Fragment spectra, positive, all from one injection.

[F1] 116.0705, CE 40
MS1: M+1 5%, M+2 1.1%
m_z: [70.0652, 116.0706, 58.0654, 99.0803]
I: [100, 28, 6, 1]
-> [M+H]+ of C5H9NO2; best candidate, uncertain: Proline, O=C(O)C1CCCN1. Class: Carboxylic acids and derivatives. (p = 0.59). RT = 3.0 min.
Annotated peaks: 116.0706 C5H10NO2+ (precursor); 70.0652 C4H8N+ (CH2O2 lost); 58.0654 C3H8N+ (C2H2O2 lost)
Chance of each structure for C5H9NO2 [M+H]+: Proline, O=C(O)C1CCCN1 (59%); something else (41%)

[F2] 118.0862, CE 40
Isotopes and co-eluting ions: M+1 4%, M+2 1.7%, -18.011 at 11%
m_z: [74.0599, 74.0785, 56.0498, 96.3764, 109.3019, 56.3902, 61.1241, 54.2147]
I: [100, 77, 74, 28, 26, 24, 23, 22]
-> Ion formula C5H12NO2+; adduct and structure open. Much of the strong signal is not assigned to this ion. RT = 2.6 min

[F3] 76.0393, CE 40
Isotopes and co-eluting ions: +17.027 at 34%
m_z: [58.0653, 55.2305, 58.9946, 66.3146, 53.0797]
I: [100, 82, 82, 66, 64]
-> Ion formula C2H6NO2+; adduct and structure open. Much of the strong signal is not assigned to this ion. RT = 2.8 min

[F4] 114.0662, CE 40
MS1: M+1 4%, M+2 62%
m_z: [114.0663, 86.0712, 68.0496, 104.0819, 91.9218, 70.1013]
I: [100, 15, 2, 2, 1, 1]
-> Likely formula C4H7N3O ([M+H]+, ion C4H8N3O+). (p = 0.88). RT = 2.9 min.
Annotated peaks: 114.0663 C4H8N3O+ (precursor); 86.0712 C3H8N3+ (CO lost)
Chance of each structure for C4H7N3O [M+H]+: Creatinine, Cn1cc(O)nc1N (14%); something else (86%)

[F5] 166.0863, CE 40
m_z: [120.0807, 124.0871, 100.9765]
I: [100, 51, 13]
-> Likely formula C9H11NO2 ([M+H]+, ion C9H12NO2+). (p = 0.78) The spectrum may be mixed. RT = 2.6 min.
Annotated peaks: 120.0807 C8H10N+ (CH2O2 lost)
Chance of each structure for C9H11NO2 [M+H]+: Phenylalanine, NC(Cc1ccccc1)C(=O)O (11%); something else (89%)

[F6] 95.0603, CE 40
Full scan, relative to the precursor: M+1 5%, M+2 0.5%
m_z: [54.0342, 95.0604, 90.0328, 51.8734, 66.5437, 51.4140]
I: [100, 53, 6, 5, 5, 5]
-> Ion formula C5H7N2+; adduct and structure open. A better scan would help confirm this. (p = 0.98). RT = 2.9 min.
Annotated peaks: 95.0604 C5H7N2+ (precursor); 54.0342 C3H4N+ (C2H3N lost)

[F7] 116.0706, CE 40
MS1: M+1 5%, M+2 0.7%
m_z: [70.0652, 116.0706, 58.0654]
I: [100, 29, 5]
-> [M+H]+ of C5H9NO2; best candidate, uncertain: Proline, O=C(O)C1CCCN1. Class: Carboxylic acids and derivatives. (p = 0.59). RT = 2.6 min.
Annotated peaks: 116.0706 C5H10NO2+ (precursor); 70.0652 C4H8N+ (CH2O2 lost); 58.0654 C3H8N+ (C2H2O2 lost)
Chance of each structure for C5H9NO2 [M+H]+: Proline, O=C(O)C1CCCN1 (59%); something else (41%)

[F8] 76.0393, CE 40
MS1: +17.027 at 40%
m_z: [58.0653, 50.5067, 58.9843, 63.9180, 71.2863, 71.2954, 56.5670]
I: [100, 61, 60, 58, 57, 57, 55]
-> Ion formula C2H6NO2+; adduct and structure open. Much of the strong signal is not assigned to this ion. RT = 3.0 min

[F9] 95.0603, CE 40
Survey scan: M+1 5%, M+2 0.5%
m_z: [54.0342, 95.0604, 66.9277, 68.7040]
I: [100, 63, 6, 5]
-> Ion formula C5H7N2+; adduct and structure open. A better scan would help confirm this. (p = 0.96). RT = 2.7 min.
Annotated peaks: 95.0604 C5H7N2+ (precursor); 54.0342 C3H4N+ (C2H3N lost)

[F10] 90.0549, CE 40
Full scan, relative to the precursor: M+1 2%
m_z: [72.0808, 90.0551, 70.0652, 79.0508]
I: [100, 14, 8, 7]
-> Best ion formula, uncertain: C3H8NO2+. Much of the strong signal is not assigned to this ion. RT = 2.6 min

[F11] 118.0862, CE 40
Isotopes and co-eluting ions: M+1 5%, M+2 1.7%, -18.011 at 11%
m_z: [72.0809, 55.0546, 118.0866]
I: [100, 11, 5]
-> Ion formula C5H12NO2+; adduct and structure open. Class: Carboxylic acids and derivatives. (p = 1.00). RT = 3.0 min.
Annotated peaks: 118.0866 C5H12NO2+ (precursor); 72.0809 C4H10N+ (CH2O2 lost); 55.0546 C4H7+ (CH5NO2 lost)

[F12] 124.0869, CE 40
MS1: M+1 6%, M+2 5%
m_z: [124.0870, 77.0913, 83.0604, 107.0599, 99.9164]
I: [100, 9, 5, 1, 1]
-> Ion formula C6H10N3+; adduct and structure open. RT = 2.8 min

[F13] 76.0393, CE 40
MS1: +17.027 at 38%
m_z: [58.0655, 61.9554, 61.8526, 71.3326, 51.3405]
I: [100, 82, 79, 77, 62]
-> Best ion formula, uncertain: C2H6NO2+. A better scan would help confirm this. Much of the strong signal is not assigned to this ion. RT = 2.4 min

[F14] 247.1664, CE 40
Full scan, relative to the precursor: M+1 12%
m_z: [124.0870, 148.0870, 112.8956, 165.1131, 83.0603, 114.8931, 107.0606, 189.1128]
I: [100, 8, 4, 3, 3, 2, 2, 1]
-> Best ion formula, uncertain: C12H19N6+. (p = 0.74). RT = 3.0 min.
Annotated peaks: 148.0870 C8H10N3+ (C4H9N3 lost); 124.0870 C6H10N3+ (C6H9N3 lost)

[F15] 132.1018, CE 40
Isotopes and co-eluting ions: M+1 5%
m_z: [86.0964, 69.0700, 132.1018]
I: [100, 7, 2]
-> Tentatively Isoleucine, CCC(C)C(N)C(=O)O or a related isomer (C6H13NO2, [M+H]+). Class: Carboxylic acids and derivatives. (p = 0.53). RT = 2.7 min.
Annotated peaks: 132.1018 C6H14NO2+ (precursor); 86.0964 C5H12N+ (CH2O2 lost); 69.0700 C5H9+ (CH5NO2 lost)
Chance of each structure for C6H13NO2 [M+H]+: Isoleucine, CCC(C)C(N)C(=O)O (32%); Leucine, CC(C)CC(N)C(=O)O (9%); Norleucine, CCCCC(N)C(=O)O (3%); something else (56%)

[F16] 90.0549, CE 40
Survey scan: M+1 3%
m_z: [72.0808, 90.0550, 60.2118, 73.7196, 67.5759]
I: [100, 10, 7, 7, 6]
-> Ion formula C3H8NO2+; adduct and structure open. A better scan would help confirm this. Much of the strong signal is not assigned to this ion. RT = 2.8 min

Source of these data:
Organism or sample type: Mus musculus
Instrument: Thermo Q Exactive Orbitrap
Material: tumor interstitial fluid (pancreatic ductal adenocarcinoma)
Genotype: myeloid Arg1 knockout (LysM-Cre; Arg1fl/fl)
Sample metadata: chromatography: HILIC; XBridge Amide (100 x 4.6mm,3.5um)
Study: HPLC-MS-MS analysis amino acid levels in PDAC IF samples upon arginase inhibition
